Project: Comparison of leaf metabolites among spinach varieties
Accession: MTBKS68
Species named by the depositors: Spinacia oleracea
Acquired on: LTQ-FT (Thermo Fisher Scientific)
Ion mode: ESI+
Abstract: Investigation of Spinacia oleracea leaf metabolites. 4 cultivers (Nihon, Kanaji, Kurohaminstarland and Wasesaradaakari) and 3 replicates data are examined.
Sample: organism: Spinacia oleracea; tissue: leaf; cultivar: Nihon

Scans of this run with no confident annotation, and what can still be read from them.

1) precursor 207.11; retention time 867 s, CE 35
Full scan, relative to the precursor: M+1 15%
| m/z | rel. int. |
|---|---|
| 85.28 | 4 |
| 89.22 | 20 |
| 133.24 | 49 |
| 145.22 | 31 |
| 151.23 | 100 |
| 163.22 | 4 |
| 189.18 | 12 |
Ion formula probably C11H15N2O2+. This spectrum alone may not be enough to confirm it.

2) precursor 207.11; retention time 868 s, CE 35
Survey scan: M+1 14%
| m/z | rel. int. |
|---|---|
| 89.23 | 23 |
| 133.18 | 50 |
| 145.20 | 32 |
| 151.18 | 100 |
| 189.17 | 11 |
Ion formula probably C11H15N2O2+. This spectrum alone may not be enough to confirm it.

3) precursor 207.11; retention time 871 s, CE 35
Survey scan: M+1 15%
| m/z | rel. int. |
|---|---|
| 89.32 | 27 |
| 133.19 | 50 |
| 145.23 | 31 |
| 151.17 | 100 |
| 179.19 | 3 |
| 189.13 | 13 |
Ion formula probably C11H15N2O2+. This spectrum alone may not be enough to confirm it.

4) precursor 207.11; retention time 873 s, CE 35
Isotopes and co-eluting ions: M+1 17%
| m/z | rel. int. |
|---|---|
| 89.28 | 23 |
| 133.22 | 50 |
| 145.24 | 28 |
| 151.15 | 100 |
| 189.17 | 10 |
Ion formula probably C11H15N2O2+. This spectrum alone may not be enough to confirm it.

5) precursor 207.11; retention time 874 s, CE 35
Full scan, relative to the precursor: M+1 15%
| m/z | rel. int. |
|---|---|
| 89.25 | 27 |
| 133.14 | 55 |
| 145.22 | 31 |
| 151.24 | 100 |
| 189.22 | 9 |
Ion formula probably C11H15N2O2+. This spectrum alone may not be enough to confirm it.

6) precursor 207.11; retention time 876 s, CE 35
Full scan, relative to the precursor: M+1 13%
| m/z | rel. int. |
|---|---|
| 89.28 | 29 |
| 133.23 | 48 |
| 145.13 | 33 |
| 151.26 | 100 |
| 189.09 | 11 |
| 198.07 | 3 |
Ion formula probably C11H15N2O2+. This spectrum alone may not be enough to confirm it.

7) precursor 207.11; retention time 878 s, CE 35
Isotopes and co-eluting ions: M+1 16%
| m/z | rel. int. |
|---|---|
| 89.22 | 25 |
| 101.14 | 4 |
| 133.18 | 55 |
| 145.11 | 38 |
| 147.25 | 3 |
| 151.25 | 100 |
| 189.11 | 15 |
Ion formula probably C11H15N2O2+. This spectrum alone may not be enough to confirm it.

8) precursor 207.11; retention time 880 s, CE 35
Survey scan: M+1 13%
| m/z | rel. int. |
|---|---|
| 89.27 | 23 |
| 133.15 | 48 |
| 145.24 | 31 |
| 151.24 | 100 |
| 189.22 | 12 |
Ion formula probably C11H15N2O2+. This spectrum alone may not be enough to confirm it.

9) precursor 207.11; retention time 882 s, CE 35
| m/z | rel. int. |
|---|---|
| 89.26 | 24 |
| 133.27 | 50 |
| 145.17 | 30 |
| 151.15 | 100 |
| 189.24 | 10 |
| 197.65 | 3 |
Ion formula probably C11H15N2O2+. This spectrum alone may not be enough to confirm it.

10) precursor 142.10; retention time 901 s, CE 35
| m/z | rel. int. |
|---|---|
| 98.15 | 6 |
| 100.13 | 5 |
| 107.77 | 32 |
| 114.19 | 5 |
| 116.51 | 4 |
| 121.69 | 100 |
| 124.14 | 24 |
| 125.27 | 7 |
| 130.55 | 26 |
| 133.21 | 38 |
Ion formula probably C6H12N3O+. This spectrum alone may not be enough to confirm it. The spectrum may be mixed.

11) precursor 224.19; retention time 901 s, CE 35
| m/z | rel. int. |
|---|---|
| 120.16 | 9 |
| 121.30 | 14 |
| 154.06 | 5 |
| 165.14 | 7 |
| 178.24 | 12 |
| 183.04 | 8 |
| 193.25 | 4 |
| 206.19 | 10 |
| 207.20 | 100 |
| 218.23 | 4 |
Ion formula probably C10H26NO4+. This spectrum alone may not be enough to confirm it.

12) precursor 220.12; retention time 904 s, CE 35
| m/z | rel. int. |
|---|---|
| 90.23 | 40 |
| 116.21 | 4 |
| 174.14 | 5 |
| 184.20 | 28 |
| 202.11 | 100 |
Ion formula probably C9H18NO5+. This spectrum alone may not be enough to confirm it.

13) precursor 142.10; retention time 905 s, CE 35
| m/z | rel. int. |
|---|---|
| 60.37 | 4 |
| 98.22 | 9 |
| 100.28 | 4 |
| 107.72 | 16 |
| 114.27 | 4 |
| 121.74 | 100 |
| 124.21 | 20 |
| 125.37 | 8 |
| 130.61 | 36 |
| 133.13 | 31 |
Ion formula probably C6H12N3O+. This spectrum alone may not be enough to confirm it.

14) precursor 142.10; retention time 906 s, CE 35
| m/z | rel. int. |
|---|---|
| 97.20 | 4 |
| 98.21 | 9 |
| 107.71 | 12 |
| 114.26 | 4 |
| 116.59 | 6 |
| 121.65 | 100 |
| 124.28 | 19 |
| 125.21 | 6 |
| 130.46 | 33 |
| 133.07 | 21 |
Ion formula probably C6H12N3O+. This spectrum alone may not be enough to confirm it.

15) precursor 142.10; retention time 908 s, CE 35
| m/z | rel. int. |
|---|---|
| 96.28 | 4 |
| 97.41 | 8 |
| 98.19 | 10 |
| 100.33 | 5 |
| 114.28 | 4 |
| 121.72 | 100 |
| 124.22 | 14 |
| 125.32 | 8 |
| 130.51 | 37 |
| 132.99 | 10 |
Ion formula probably C6H12N3O+. This spectrum alone may not be enough to confirm it.

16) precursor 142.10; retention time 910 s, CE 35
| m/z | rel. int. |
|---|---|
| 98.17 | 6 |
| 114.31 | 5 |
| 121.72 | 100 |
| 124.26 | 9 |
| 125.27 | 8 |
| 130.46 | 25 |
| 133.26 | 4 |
Ion formula probably C6H12N3O+. This spectrum alone may not be enough to confirm it.

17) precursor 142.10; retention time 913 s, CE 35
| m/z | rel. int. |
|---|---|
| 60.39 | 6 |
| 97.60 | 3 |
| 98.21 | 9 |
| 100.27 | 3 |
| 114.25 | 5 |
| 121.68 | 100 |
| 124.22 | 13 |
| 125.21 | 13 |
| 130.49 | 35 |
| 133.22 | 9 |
Ion formula probably C6H12N3O+. This spectrum alone may not be enough to confirm it.

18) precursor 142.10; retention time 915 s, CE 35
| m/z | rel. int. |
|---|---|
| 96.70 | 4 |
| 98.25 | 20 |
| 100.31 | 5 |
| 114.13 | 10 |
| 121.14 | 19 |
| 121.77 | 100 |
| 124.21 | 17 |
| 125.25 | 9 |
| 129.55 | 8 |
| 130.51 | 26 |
Ion formula probably C6H12N3O+. This spectrum alone may not be enough to confirm it.

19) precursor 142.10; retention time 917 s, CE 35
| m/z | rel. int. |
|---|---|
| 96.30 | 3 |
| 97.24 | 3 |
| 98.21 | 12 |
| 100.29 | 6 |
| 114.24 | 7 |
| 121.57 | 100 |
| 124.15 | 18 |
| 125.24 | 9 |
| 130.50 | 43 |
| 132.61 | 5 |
Ion formula probably C6H12N3O+. This spectrum alone may not be enough to confirm it.

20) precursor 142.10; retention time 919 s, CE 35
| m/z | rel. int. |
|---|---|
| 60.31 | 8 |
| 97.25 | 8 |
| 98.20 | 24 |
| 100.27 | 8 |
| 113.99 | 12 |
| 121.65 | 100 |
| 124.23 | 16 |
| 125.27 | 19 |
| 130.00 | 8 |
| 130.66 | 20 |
Ion formula probably C6H12N3O+. This spectrum alone may not be enough to confirm it.

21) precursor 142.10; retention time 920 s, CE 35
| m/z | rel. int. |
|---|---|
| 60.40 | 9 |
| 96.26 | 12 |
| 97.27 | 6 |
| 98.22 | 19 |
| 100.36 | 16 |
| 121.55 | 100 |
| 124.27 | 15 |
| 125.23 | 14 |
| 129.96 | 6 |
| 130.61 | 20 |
Ion formula probably C6H12N3O+. This spectrum alone may not be enough to confirm it.

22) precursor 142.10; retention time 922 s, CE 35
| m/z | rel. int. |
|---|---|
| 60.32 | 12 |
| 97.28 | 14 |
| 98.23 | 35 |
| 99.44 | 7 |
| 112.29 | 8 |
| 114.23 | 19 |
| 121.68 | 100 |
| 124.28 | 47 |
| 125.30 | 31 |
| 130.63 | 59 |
Ion formula probably C6H12N3O+. This spectrum alone may not be enough to confirm it.

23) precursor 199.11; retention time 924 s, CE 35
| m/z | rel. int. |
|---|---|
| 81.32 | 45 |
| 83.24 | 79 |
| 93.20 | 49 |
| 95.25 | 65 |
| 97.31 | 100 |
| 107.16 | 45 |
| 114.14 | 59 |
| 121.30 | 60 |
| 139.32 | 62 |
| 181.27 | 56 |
Ion formula probably C9H15N2O3+. This spectrum alone may not be enough to confirm it.

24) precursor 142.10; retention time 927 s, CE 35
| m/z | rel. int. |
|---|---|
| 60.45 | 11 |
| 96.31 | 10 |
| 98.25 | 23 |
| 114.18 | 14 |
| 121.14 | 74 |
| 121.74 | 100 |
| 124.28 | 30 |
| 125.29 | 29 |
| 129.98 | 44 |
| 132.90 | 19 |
Ion formula probably C6H12N3O+. This spectrum alone may not be enough to confirm it.

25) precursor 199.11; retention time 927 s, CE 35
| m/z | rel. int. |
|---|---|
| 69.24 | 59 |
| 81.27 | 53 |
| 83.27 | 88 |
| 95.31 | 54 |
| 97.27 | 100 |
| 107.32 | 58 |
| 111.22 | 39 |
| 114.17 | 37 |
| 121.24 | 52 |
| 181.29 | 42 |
Ion formula probably C9H15N2O3+. This spectrum alone may not be enough to confirm it.

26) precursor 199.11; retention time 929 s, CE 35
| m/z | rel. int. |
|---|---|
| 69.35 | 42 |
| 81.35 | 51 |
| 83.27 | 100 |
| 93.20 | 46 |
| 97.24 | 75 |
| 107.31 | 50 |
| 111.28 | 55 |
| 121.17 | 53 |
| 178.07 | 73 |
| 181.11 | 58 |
Ion formula probably C9H15N2O3+. This spectrum alone may not be enough to confirm it.

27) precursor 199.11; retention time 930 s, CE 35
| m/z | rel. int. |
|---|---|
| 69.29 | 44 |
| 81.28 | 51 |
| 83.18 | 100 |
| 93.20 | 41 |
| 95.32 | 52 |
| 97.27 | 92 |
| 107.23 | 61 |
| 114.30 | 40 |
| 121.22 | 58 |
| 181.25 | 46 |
Ion formula probably C9H15N2O3+. This spectrum alone may not be enough to confirm it.

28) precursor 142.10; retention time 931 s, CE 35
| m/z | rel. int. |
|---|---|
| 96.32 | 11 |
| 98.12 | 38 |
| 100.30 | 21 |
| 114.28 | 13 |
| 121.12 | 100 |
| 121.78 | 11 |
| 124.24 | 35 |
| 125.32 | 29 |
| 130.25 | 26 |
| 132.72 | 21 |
Ion formula probably C6H12N3O+. This spectrum alone may not be enough to confirm it.

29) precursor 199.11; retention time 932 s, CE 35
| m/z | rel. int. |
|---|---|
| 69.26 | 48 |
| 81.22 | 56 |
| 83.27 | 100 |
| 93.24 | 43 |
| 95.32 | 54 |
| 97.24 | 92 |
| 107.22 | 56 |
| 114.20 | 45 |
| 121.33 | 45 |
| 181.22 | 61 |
Ion formula probably C9H15N2O3+. This spectrum alone may not be enough to confirm it.

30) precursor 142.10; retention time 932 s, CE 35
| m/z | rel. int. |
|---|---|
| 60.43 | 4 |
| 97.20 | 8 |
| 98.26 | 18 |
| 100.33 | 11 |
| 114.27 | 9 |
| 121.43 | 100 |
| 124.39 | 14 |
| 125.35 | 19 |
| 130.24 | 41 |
Ion formula probably C6H12N3O+. This spectrum alone may not be enough to confirm it.

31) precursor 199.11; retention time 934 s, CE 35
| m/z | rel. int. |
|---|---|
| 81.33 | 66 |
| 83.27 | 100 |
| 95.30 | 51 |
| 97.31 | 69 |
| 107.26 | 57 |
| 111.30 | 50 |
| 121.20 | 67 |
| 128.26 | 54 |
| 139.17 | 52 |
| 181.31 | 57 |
Ion formula probably C9H15N2O3+. This spectrum alone may not be enough to confirm it.

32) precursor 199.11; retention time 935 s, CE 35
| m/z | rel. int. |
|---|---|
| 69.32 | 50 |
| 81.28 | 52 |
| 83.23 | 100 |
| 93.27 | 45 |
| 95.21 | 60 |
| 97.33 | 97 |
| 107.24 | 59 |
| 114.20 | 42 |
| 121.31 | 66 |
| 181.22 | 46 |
Ion formula probably C9H15N2O3+. This spectrum alone may not be enough to confirm it.

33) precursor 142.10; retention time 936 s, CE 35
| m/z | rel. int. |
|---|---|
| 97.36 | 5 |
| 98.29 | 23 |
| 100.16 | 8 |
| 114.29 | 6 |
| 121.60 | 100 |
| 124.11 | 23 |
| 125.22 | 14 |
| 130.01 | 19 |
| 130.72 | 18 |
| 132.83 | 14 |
Ion formula probably C6H12N3O+. This spectrum alone may not be enough to confirm it.

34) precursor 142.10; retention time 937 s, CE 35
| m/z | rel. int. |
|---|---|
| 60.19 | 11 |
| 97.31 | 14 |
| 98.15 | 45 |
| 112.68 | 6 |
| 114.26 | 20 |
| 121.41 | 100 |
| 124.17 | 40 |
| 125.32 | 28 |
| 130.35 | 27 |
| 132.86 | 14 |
Ion formula probably C6H12N3O+. This spectrum alone may not be enough to confirm it.
